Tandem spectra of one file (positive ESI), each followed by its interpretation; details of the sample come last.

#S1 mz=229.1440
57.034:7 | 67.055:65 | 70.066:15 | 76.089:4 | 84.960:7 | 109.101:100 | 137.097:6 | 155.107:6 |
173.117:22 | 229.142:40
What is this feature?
Fragments with one fitting formula: 173.117 C9H17O3+, 155.107 C9H15O2+, 137.097 C9H13O+, 109.101 C8H13+, 70.066 C4H8N+, 67.055 C5H7+, 57.034 C3H5O+. Commonly read as 70.066 (proline immonium), though other structures fit. Eluted at 3.2 min.

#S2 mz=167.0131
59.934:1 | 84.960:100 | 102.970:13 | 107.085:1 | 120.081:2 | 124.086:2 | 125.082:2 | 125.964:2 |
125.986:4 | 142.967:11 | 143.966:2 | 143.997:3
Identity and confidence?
Likely calcium adduct ion: CaC5H7N2O2+. Estimated probability 0.86. Eluted at 3.2 min.

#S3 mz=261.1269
57.070:5 <C4H9+> | 81.070:9 <C6H9+> | 83.086:7 <C6H11+> | 100.112:26 <C6H14N+> | 112.040:10 <C5H6NO2+> | 115.058:10 <C6H11S+> | 116.017:9 <C4H6NOS+> | 116.053:10 <C5H10NS+> |
130.050:9 <C5H8NO3+> | 141.074:10 <C8H13S+> | 158.100:100 <C8H16NS+> | 158.118:62 <C8H16NO2+> | 162.022:7 <C5H8NO3S+ (loss of C6H13N)> | 237.909:14 | 244.101:51 <C11H18NO3S+ (loss of NH3)> | 261.128:55 <C11H21N2O3S+ precursor>
Identity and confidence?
Tentatively 2-[(2-pentyl-1,3-thiazolidine-4-carbonyl)amino]acetic acid, CCCCCC1NC(C(=O)NCC(=O)O)CS1 or a related isomer (C11H20N2O3S, [M+H]+). Likely class: Carboxylic acids and derivatives. Estimated probability 0.65. Eluted at 3.2 min.
Structure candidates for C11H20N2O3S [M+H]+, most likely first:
- 0.65 2-[(2-pentyl-1,3-thiazolidine-4-carbonyl)amino]acetic acid, CCCCCC1NC(C(=O)NCC(=O)O)CS1
- 0.35 not listed

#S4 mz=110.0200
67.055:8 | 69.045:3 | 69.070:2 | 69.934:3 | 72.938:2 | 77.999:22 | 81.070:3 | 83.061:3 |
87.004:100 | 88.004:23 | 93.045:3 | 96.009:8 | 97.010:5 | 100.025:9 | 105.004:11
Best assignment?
Likely magnesium adduct ion: MgC2H4N3O+. Estimated probability 0.91. Eluted at 3.6 min.

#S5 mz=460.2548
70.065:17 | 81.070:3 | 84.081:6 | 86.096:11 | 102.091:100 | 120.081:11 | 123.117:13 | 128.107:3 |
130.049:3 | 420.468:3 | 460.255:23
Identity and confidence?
Ranked ion formulas (unconfirmed): C22H38NO9+ (score 0.33, explains 90%). Fragments with one fitting formula: 123.117 C9H15+, 120.081 C8H10N+, 102.091 C5H12NO+, 86.096 C5H12N+, 84.081 C5H10N+, 70.065 C4H8N+. Commonly read as 70.065 (proline immonium), though other structures fit. Eluted at 3.0 min.

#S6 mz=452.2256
70.066:9 <C4H8N+> | 72.081:5 <C4H10N+> | 84.081:66 <C5H10N+> | 86.097:7 <C5H12N+> | 110.072:5 | 123.117:10 <C9H15+> | 166.159:30 <C11H20N+> | 168.109:4 |
175.048:4 | 228.156:5 <C10H23NNaO3+> | 298.201:100 <C16H28NO4+> | 299.204:6 | 452.228:6 <C21H35NNaO8+ precursor>
What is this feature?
[M+Na]+ of C21H35NO8; best candidate, uncertain: COC(=O)CCC(=O)OCCN1C(C)(C)CC(OC(=O)CCC(=O)OC)CC1(C)C. Estimated probability 0.51. Eluted at 3.1 min.
Structure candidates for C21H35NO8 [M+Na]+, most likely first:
- 0.51 COC(=O)CCC(=O)OCCN1C(C)(C)CC(OC(=O)CCC(=O)OC)CC1(C)C
- 0.49 not listed

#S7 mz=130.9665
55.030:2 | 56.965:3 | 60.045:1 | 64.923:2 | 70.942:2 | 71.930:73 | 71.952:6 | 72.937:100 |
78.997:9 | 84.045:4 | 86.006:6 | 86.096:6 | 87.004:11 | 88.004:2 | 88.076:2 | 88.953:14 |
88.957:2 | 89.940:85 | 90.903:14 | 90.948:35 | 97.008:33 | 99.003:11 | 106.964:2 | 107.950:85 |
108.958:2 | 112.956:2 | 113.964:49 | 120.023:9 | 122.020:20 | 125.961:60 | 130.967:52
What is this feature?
Likely iron adduct ion: FeC2H5NO2+. Estimated probability 0.97. Eluted at 3.1 min.

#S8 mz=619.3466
62.927:3 | 64.954:3 | 70.065:100 <C4H8N+> | 72.081:27 <C4H10N+> | 77.999:3 | 84.044:5 <C4H6NO+> | 84.081:16 <C5H10N+> | 86.096:32 <C5H12N+> |
110.071:3 | 120.081:22 <C8H10N+> | 129.102:9 <C6H13N2O+> | 167.082:13 <C8H11N2O2+> | 173.128:4 <C8H17N2O2+> | 175.108:4 <C7H15N2O3+> | 185.092:16 <C8H13N2O3+> | 201.122:6 |
217.134:16 <C13H17N2O+> | 245.128:8 <C14H17N2O2+> | 280.167:4 | 298.175:7 | 314.149:8
What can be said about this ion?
Tentative composition C30H47N6O8+. Estimated probability 0.75. Eluted at 3.2 min.

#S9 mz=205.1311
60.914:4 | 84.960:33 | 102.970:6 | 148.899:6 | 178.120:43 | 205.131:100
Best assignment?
The ion is C10H18N2NaO+. A better scan would help confirm this. Eluted at 3.4 min.

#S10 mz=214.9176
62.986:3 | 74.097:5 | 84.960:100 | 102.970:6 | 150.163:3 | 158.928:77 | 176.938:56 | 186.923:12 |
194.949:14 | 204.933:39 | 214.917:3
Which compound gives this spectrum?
Likely inorganic or metal-containing ion. Estimated probability 0.80. Eluted at 3.5 min.

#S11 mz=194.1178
58.066:19 <C3H8N+> | 84.960:1 | 107.049:4 <C7H7O+ (loss of C4H9NO)> | 107.056:1 | 135.044:60 <C8H7O2+ (loss of C3H9N)> | 136.047:1 | 156.860:1 | 169.028:1 |
194.118:100 <C11H16NO2+ precursor>
What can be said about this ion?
[M]+ of C11H16NO2; best candidate, uncertain: (4-carboxyphenyl)methyl-trimethylazanium, C[N+](C)(C)Cc1ccc(C(=O)O)cc1. Estimated probability 0.58. Eluted at 3.1 min.
Structure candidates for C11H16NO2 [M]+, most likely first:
- 0.58 (4-carboxyphenyl)methyl-trimethylazanium, C[N+](C)(C)Cc1ccc(C(=O)O)cc1
- 0.06 (3-carboxyphenyl)methyl-trimethylazanium, C[N+](C)(C)Cc1cccc(C(=O)O)c1
- 0.36 not listed

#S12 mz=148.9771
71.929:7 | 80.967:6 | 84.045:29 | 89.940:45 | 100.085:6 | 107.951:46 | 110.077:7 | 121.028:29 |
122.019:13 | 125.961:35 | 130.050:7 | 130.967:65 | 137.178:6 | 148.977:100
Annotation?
Likely iron adduct ion: FeC2H7NO3+. Estimated probability 0.97. Eluted at 3.3 min.

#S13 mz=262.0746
70.065:5 <C4H8N+> | 120.081:3 | 130.033:4 | 143.094:3 | 170.081:100 <C8H12NO3+ (loss of C2H4O2S)> | 171.085:5 | 174.059:19 <C7H12NO2S+ (loss of C3H4O3)> | 202.054:25 <C8H12NO3S+ (loss of C2H4O2)> |
216.070:35 <C9H14NO3S+ (loss of CH2O2)> | 216.937:3 | 262.075:18 <C10H16NO5S+ precursor>
Best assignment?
Tentative composition C10H16NO5S+. Likely class: Carboxylic acids and derivatives. Estimated probability 0.75. Eluted at 3.2 min.

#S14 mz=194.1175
58.066:18 <C3H8N+> | 107.049:3 <C7H7O+ (loss of C4H9NO)> | 135.044:64 <C8H7O2+ (loss of C3H9N)> | 136.048:1 | 194.118:100 <C11H16NO2+ precursor>
Annotation?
[M]+ of C11H16NO2; best candidate, uncertain: (4-carboxyphenyl)methyl-trimethylazanium, C[N+](C)(C)Cc1ccc(C(=O)O)cc1. Estimated probability 0.58. Eluted at 3.6 min.
Structure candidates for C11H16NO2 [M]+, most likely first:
- 0.58 (4-carboxyphenyl)methyl-trimethylazanium, C[N+](C)(C)Cc1ccc(C(=O)O)cc1
- 0.06 (3-carboxyphenyl)methyl-trimethylazanium, C[N+](C)(C)Cc1cccc(C(=O)O)c1
- 0.36 not listed

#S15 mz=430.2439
57.070:1 | 67.055:1 | 70.065:1 | 81.070:9 <C6H9+> | 84.081:8 <C5H10N+ tetrahydropyridinium (piperidine type)> | 95.085:1 | 99.044:6 <C5H7O2+> | 102.091:10 <C5H12NO+> |
115.039:13 <C5H7O3+ (piece *C(=O)CCC(=O)OC)> | 123.117:27 <C9H15+> | 124.120:1 | 133.049:1 | 159.065:28 <C7H11O4+ (piece *CCOC(=O)CCC(=O)OC)> | 160.069:1 | 176.092:5 <C7H14NO4+> | 216.123:100 <C10H18NO4+> |
217.127:5 | 242.139:3 | 298.201:2 | 430.243:21 <C21H36NO8+ precursor>
Annotation?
[M+H]+ of C21H35NO8, probably COC(=O)CCC(=O)OCCN1C(C)(C)CC(OC(=O)CCC(=O)OC)CC1(C)C. Likely class: Carboxylic acids and derivatives. Estimated probability 0.78. Eluted at 3.1 min.
Structure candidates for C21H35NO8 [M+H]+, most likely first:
- 0.78 COC(=O)CCC(=O)OCCN1C(C)(C)CC(OC(=O)CCC(=O)OC)CC1(C)C
- 0.22 not listed

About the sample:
Organism or sample type: Mus musculus
MS platform: Q Exactive
Preparation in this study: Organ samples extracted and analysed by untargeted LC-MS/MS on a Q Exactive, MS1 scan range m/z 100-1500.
Material: spleen
Sex: female
Study: ABX 3D Mouse Plates 22-28
